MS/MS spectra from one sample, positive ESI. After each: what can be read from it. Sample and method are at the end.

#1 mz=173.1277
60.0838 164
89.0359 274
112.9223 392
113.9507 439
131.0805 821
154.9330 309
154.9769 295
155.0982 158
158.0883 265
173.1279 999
Neutral losses: C3H6 to 131.0805. tR 6 s.

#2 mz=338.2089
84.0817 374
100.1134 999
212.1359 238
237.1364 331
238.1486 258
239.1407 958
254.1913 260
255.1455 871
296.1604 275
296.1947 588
By mass alone: 84.0817 C5H10N+. Possible markers: 84.0817 (lysine or pipecolate immonium). tR 6 s.

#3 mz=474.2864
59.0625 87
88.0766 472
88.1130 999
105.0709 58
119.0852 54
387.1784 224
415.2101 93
Candidate ion formulas, none certain: C27H40NO6+, score 0.19. By mass alone: 119.0852 C9H11+, 105.0709 C8H9+, 88.1130 C5H14N+, 88.0766 C4H10NO+. tR 29 s.

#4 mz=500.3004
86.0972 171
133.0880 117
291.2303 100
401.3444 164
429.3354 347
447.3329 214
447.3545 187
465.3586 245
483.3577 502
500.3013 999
By mass alone: 86.0972 C5H12N+. Possible markers: 86.0972 (leucine or isoleucine immonium). tR 32 s.

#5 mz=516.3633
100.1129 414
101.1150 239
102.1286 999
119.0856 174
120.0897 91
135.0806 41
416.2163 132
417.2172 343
By mass alone: 119.0856 C9H11+, 102.1286 C6H16N+, 100.1129 C6H14N+. tR 33 s.

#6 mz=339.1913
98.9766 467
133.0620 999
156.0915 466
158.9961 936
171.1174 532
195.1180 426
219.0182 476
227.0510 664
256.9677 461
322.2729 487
By mass alone: 171.1174 C13H15+. tR 55 s.

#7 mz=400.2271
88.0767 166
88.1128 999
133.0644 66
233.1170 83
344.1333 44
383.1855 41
By mass alone: 88.1128 C5H14N+, 88.0767 C4H10NO+. tR 58 s.

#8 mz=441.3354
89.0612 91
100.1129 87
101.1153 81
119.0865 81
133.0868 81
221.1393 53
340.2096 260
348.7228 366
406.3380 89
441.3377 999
By mass alone: 133.0868 C6H13O3+, 119.0865 C9H11+, 100.1129 C6H14N+. Possible markers: 133.0868 (polyethylene glycol unit). tR 81 s.

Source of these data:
Organism or sample type: Homo sapiens
Study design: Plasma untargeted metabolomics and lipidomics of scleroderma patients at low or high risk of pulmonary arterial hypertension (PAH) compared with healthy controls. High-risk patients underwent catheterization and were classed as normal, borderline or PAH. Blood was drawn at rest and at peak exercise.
Material: plasma
Clinical group: healthy control
Treatment: peak exercise
Method: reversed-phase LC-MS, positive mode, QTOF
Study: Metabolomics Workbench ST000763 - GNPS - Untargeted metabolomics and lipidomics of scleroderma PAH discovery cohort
